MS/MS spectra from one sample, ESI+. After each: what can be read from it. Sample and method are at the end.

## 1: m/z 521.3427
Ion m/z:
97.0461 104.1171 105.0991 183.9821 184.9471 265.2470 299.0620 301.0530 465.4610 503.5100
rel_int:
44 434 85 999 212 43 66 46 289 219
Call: Best ion formula, uncertain: C26H51NO7P+. The selected precursor is its M+1 isotope peak. It comes off at 1536 s.

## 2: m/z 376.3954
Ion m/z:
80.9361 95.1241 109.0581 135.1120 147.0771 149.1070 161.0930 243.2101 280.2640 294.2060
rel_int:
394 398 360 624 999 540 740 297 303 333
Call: Unassigned. It comes off at 1535 s.

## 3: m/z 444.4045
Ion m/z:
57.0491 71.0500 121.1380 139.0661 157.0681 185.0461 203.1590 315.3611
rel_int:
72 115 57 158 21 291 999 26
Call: Best ion formula, uncertain: C26H54NO4+. This scan alone may not settle the call. Much of the strong signal is not assigned to this ion. It comes off at 1535 s.

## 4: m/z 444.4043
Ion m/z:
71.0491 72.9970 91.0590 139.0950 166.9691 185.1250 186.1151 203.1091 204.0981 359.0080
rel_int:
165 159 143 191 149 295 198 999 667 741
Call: Best ion formula, uncertain: C26H54NO4+. This scan alone may not settle the call. Much of the strong signal is not assigned to this ion. It comes off at 1537 s.

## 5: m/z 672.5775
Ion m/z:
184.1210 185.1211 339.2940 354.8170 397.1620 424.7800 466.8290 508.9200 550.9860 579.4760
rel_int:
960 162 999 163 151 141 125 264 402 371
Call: Composition C39H78NO7+; not identified further. This scan alone may not settle the call. Much of the strong signal is not assigned to this ion. It comes off at 1538 s.

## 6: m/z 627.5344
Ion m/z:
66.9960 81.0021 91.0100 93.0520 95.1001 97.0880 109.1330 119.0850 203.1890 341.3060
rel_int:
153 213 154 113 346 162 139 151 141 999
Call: Composition C41H71O4+; not identified further. This scan alone may not settle the call. It comes off at 1542 s.

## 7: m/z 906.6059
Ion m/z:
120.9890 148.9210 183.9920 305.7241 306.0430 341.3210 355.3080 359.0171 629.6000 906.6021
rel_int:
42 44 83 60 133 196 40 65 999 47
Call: Tentatively the lipid PI 38:3 (C47H85O13P, [M+NH4]+). This scan alone may not settle the call. Estimated probability 0.69. It comes off at 1535 s.

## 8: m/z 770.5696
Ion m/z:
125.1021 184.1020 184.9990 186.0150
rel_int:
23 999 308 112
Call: Best ion formula, uncertain: C43H81NO8P+. It comes off at 1535 s.

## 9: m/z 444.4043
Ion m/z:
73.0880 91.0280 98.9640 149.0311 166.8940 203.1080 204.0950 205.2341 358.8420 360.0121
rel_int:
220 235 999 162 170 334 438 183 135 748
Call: Best ion formula, uncertain: C26H54NO4+. Much of the strong signal is not assigned to this ion. It comes off at 1543 s.

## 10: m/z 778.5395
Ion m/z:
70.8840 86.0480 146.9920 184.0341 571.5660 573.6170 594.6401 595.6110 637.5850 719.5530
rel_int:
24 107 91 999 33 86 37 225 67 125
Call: Best ion formula, uncertain: C44H77NO8P+. This scan alone may not settle the call. It comes off at 1536 s.

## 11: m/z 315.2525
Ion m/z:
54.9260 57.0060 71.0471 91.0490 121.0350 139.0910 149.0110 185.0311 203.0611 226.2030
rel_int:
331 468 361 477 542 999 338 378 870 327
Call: Best ion formula, uncertain: C18H35O4+. This scan alone may not settle the call. Much of the strong signal is not assigned to this ion. It comes off at 1544 s.

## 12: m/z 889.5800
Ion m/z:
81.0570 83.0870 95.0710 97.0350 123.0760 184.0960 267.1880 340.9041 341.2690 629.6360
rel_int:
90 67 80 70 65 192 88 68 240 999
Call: Best ion formula, uncertain: C47H86O13P+. Another ion of the same compound would help confirm this. Much of the strong signal is not assigned to this ion. It comes off at 1537 s.

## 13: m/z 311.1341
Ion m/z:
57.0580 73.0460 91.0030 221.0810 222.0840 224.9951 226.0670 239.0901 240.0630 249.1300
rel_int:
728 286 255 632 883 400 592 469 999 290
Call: Likely siloxane background ion. This scan alone may not settle the call. Estimated probability 0.93. It comes off at 1542 s.

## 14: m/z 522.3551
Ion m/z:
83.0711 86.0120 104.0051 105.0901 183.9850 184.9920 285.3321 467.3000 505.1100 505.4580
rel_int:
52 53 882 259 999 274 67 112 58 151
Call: Best ion formula, uncertain: C26H53NO7P+. This scan alone may not settle the call. Much of the strong signal is not assigned to this ion. It comes off at 1539 s.

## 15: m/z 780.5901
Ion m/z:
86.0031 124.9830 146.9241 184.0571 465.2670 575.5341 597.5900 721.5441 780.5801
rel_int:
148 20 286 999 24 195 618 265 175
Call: Best ion formula, uncertain: C45H83NO7P+. It comes off at 1539 s.

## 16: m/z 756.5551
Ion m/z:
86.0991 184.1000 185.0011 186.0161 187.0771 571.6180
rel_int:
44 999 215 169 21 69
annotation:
- - - [C3H9NO6P+] - [C41H79+]
Call: Best ion formula, uncertain: C42H79NO8P+. This scan alone may not settle the call. Estimated probability 0.52. It comes off at 1542 s.

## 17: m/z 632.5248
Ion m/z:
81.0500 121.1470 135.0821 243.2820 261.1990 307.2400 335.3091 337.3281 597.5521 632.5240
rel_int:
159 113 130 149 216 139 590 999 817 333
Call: Composition C39H70NO5+; not identified further. This scan alone may not settle the call. Much of the strong signal is not assigned to this ion. It comes off at 1538 s.

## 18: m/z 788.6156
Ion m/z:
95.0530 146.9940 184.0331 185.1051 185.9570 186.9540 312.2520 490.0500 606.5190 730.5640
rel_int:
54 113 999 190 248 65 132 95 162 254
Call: Best ion formula, uncertain: C44H87NO8P+. It comes off at 1542 s.

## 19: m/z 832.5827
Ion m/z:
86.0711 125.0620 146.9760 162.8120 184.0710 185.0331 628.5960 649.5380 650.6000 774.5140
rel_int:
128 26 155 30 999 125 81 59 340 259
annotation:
- - - - - [C6H11NaO3P+] - - - [C43H76NaO8P+•]
Call: Composition C46H84NNaO8P+; not identified further. This scan alone may not settle the call. Estimated probability 0.95. It comes off at 1541 s.

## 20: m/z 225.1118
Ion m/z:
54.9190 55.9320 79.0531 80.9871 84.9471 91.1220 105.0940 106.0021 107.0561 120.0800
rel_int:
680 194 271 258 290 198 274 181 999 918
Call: Neutral losses: C6H10O4 to 79.0531. It comes off at 1537 s.

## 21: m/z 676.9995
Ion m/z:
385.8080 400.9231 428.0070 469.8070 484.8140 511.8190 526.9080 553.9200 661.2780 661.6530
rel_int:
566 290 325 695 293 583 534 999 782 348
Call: Likely inorganic or metal-containing ion. Estimated probability 0.65. It comes off at 1538 s.

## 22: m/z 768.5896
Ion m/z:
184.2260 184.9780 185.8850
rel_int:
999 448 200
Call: Best ion formula, uncertain: C44H83NO7P+. Much of the strong signal is not assigned to this ion. It comes off at 1537 s.

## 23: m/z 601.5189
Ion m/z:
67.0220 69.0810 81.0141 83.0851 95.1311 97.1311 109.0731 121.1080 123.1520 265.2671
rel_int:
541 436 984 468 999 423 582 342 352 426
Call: Composition C39H69O4+; not identified further. This scan alone may not settle the call. Much of the strong signal is not assigned to this ion. It comes off at 1538 s.

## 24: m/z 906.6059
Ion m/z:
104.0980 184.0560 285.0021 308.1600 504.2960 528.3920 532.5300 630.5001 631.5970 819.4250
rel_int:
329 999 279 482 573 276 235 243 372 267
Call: Best ion formula, uncertain: C47H89NO13P+. This scan alone may not settle the call. It comes off at 1537 s.

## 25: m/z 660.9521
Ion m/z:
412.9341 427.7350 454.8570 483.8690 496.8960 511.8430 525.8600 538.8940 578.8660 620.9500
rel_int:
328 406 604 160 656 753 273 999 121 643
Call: Likely inorganic or metal-containing ion. Estimated probability 0.65. It comes off at 1544 s.

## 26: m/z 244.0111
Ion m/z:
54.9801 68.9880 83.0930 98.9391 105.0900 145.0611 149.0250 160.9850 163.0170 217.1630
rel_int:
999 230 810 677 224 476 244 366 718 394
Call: Unassigned. It comes off at 1540 s.

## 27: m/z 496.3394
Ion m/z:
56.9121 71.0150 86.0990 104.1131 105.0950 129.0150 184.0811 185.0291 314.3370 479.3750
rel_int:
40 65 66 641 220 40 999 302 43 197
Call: Best ion formula, uncertain: C24H51NO7P+. Much of the strong signal is not assigned to this ion. It comes off at 1537 s.

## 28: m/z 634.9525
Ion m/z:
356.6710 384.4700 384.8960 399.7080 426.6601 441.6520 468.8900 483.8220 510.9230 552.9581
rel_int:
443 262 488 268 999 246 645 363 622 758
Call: Likely inorganic or metal-containing ion. Estimated probability 0.65. It comes off at 1539 s.

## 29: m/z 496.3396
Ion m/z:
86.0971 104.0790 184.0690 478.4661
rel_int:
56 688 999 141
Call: Best ion formula, uncertain: C24H51NO7P+. It comes off at 1535 s.

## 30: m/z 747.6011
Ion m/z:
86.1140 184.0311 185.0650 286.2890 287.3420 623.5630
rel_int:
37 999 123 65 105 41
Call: Tentatively the lipid SM 36:1;O3 (C41H83N2O7P, [M+H]+). This scan alone may not settle the call. Estimated probability 0.69. It comes off at 1544 s.

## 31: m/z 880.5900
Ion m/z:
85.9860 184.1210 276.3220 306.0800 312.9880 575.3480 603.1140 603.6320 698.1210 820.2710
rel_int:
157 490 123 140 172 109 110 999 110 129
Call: Best ion formula, uncertain: C45H87NO13P+. It comes off at 1542 s.

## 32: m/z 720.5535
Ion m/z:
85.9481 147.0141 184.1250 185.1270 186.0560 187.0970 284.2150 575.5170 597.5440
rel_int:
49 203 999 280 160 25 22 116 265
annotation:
- - - - - - - - [C37H73O5+]
Call: Best ion formula, uncertain: C39H79NO8P+. This scan alone may not settle the call. Estimated probability 0.71. It comes off at 1540 s.

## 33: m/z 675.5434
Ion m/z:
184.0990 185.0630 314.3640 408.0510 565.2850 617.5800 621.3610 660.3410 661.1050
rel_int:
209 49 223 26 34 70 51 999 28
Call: Best ion formula, uncertain: C37H76N2O6P+. Much of the strong signal is not assigned to this ion. It comes off at 1537 s.

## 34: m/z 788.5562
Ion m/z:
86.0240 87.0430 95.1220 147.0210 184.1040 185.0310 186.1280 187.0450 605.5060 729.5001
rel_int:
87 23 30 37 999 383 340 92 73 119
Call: Best ion formula, uncertain: C44H80NNaO7P+. This scan alone may not settle the call. Much of the strong signal is not assigned to this ion. It comes off at 1543 s.

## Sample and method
Organism: Homo sapiens
Acquired on: Orbitrap Eclipse
Study design: Lipidomics of NIST SRM 1950 reference plasma was used to test a capillary LC/nanoelectrospray method on an Orbitrap Tribrid instrument. MS/MS acquisition in the Orbitrap analyzer was compared with acquisition in the quadrupole linear ion trap (QLT), each in triplicate.
This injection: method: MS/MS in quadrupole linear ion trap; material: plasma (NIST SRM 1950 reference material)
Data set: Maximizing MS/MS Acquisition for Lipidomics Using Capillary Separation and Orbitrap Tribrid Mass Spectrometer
